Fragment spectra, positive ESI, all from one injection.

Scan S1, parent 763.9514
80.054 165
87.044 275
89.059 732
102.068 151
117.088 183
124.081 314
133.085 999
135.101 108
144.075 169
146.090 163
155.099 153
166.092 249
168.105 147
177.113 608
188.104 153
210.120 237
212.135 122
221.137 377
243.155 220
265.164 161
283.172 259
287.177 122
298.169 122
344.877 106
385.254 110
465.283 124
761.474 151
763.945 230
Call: By mass alone: 135.101 C6H15O3+, 89.059 C4H9O2+, 87.044 C4H7O2+. Formula: undetermined. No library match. RT 4.2 min.

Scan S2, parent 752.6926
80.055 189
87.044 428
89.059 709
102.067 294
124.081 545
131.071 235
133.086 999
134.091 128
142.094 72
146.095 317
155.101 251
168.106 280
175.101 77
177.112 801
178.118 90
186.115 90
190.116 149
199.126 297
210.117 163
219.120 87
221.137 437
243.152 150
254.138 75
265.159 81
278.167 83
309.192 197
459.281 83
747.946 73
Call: By mass alone: 89.059 C4H9O2+, 87.044 C4H7O2+. Formula: undetermined. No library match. RT 4.2 min.

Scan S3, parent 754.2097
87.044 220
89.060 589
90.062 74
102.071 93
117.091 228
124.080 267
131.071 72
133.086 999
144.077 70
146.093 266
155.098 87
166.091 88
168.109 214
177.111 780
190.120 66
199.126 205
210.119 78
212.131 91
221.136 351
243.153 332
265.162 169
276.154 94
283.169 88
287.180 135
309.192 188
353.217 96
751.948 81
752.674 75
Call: By mass alone: 89.060 C4H9O2+, 87.044 C4H7O2+. Formula: undetermined. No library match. RT 4.2 min.

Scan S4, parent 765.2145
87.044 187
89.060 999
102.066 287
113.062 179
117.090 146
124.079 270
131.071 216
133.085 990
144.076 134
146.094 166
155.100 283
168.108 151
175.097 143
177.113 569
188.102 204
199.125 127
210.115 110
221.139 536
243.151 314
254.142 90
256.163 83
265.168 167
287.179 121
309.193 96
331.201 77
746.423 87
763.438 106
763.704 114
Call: By mass alone: 144.076 C5H10N3O2+, 131.071 C6H11O3+, 89.060 C4H9O2+, 87.044 C4H7O2+. Formula: undetermined. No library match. RT 4.2 min.

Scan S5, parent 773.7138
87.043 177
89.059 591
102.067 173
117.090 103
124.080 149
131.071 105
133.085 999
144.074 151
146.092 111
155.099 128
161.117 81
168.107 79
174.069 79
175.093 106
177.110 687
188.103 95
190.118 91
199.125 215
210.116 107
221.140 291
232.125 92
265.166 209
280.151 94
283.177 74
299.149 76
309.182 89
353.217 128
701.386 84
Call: By mass alone: 89.059 C4H9O2+, 87.043 C4H7O2+. Formula: undetermined. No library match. RT 4.2 min.

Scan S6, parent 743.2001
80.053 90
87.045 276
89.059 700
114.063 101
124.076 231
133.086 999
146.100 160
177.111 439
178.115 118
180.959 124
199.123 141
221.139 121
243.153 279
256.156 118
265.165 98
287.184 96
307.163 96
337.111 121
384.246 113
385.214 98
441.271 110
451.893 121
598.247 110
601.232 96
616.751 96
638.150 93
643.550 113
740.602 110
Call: By mass alone: 89.059 C4H9O2+, 87.045 C4H7O2+. Formula: undetermined. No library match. RT 4.2 min.

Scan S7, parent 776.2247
80.055 130
87.044 220 C4H7O2+
89.059 959 C4H9O2+
102.067 161
117.090 163 C6H13O2+
124.080 145
131.068 155
133.086 999 C6H13O3+
134.088 96
144.075 74
146.094 320
155.101 143
166.090 208
168.108 267
177.112 924 C8H17O4+
178.120 93
190.120 134
199.126 344
210.118 81
221.138 348 C10H21O5+
232.129 168
243.151 243
265.165 322 C12H25O6+
276.162 96
299.141 138 C22H19O+
309.190 76 C14H29O7+
353.218 127 C16H33O8+
773.703 123
Call: Best ion formula, uncertain: C32H42NO21+. This scan alone may not settle the call. RT 4.2 min.

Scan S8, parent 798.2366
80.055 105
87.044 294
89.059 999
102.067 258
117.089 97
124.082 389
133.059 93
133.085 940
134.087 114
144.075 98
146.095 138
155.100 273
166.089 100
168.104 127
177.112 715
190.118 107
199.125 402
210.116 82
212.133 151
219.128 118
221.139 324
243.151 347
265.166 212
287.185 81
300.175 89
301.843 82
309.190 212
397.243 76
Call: By mass alone: 89.059 C4H9O2+, 87.044 C4H7O2+. Formula: undetermined. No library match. RT 4.2 min.

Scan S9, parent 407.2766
145.100 73
147.115 46
157.102 49 C12H13+
159.116 49 C12H15+
171.116 42 C13H15+
191.105 40
197.132 41 C15H17+
199.147 74 C15H19+
209.115 54
213.159 92
225.160 63
231.170 52
241.193 43
243.138 153
244.139 37
245.151 58
271.169 72
307.240 200 C23H31+
325.251 40 C23H33O+ loss of CH6O4
335.236 164 C24H31O+ loss of H8O4
353.246 999 C24H33O2+ loss of 3 H2O
354.248 233
371.256 397 C24H35O3+ loss of 2 H2O
372.258 103
373.260 38
389.264 573
390.269 162
407.276 147 precursor
Call: The ion is C24H39O5+. This scan alone may not settle the call. RT 4.3 min.
Structure candidates for C24H38O5 [M+H]+, most likely first: 0.06 3-alpha-7-beta-12-keto, CC(CCC(=O)O)C1CCC2C3C(O)CC4CC(O)CCC4(C)C3CC(=O)C12C; 0.04 3alpha,9alpha-Dihydroxy-11-oxo-5beta-cholan-24-oic Acid, CC(CCC(=O)O)C1CCC2C3CCC4CC(O)CCC4(C)C3(O)C(=O)CC12C; 0.03 3alpha,12beta-Dihydroxy-11-oxo-5beta-cholan-24-oic Acid, CC(CCC(=O)O)C1CCC2C3CCC4CC(O)CCC4(C)C3C(=O)C(O)C12C; 0.03 7-Ketodeoxycholic acid, CC(CCC(=O)O)C1CCC2C3C(=O)CC4CC(O)CCC4(C)C3CC(O)C12C; 0.84 something else

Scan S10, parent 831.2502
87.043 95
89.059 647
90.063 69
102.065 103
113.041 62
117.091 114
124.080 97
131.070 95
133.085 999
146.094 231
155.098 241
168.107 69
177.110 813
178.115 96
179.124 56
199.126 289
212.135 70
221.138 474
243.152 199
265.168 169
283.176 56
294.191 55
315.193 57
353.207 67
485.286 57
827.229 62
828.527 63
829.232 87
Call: By mass alone: 102.065 C3H8N3O+, 89.059 C4H9O2+, 87.043 C4H7O2+. Formula: undetermined. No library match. RT 4.3 min.

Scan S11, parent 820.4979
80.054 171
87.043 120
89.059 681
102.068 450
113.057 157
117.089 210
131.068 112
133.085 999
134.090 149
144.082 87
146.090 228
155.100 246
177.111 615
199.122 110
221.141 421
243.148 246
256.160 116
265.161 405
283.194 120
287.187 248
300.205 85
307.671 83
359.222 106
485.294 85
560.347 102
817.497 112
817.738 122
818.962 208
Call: By mass alone: 144.082 C10H10N+, 89.059 C4H9O2+. Formula: undetermined. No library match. RT 4.3 min.

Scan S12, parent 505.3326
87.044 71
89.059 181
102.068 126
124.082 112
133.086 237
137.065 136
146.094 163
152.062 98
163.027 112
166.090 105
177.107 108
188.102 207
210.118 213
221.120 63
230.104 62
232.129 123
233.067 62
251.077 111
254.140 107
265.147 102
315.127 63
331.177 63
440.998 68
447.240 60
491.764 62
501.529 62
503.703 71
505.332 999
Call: By mass alone: 89.059 C4H9O2+, 87.044 C4H7O2+. Formula: undetermined. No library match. RT 4.3 min.

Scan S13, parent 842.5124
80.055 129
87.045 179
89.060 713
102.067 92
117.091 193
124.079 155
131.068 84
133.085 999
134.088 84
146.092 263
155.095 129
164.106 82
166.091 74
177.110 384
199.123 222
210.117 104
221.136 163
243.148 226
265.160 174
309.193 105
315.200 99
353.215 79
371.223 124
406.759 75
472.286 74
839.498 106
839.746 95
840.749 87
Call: By mass alone: 89.060 C4H9O2+, 87.045 C4H7O2+. Formula: undetermined. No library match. RT 4.3 min.

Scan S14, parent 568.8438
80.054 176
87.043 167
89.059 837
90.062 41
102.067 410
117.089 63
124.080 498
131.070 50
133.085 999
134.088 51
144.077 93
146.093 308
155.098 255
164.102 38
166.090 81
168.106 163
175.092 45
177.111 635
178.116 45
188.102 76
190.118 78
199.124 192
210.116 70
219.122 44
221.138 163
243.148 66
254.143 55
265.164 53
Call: By mass alone: 89.059 C4H9O2+, 87.043 C4H7O2+. Formula: undetermined. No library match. RT 4.3 min.

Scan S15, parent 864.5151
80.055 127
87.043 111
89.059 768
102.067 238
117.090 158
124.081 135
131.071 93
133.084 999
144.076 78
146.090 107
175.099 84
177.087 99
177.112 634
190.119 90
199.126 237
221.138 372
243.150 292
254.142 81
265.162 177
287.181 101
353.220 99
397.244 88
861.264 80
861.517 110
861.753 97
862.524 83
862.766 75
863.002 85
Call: By mass alone: 144.076 C5H10N3O2+, 89.059 C4H9O2+, 87.043 C4H7O2+. Formula: undetermined. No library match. RT 4.3 min.

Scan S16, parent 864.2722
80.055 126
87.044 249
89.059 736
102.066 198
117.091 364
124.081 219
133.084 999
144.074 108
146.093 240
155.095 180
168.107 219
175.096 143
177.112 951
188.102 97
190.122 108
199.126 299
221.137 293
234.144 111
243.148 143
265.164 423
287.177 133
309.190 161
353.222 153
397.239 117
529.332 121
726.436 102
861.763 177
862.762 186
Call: By mass alone: 89.059 C4H9O2+, 87.044 C4H7O2+. Formula: undetermined. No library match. RT 4.3 min.

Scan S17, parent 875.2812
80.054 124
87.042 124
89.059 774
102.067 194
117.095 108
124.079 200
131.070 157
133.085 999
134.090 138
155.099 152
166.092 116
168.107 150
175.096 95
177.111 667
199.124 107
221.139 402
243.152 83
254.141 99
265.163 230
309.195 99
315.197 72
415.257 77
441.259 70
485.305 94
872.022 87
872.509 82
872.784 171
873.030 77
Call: By mass alone: 89.059 C4H9O2+. Formula: undetermined. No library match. RT 4.3 min.

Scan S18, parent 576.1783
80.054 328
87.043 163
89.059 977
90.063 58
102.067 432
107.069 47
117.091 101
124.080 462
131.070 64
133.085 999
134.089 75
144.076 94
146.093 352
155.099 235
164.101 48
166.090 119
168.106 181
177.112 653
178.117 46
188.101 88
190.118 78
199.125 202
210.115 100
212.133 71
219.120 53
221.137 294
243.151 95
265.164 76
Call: By mass alone: 144.076 C5H10N3O2+, 89.059 C4H9O2+, 87.043 C4H7O2+. Formula: undetermined. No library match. RT 4.3 min.

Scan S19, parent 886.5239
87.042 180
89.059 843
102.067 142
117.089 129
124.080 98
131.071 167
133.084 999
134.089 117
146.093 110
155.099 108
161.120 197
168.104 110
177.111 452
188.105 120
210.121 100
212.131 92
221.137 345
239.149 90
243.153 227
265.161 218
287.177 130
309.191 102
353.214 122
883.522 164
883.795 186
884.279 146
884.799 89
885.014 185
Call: By mass alone: 89.059 C4H9O2+. Formula: undetermined. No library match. RT 4.3 min.

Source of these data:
Organism: Homo sapiens
MS platform: impact
Study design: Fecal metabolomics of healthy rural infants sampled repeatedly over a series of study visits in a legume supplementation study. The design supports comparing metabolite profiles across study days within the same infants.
Run details: extract: ethanol-water (9:1); material: feces; clinical group: healthy; time: day 0; method: C18 reverse phase, ESI positive, Maxis Impact HD
Data set: Malawi Legume Study
Tags: Stool, metabolomics
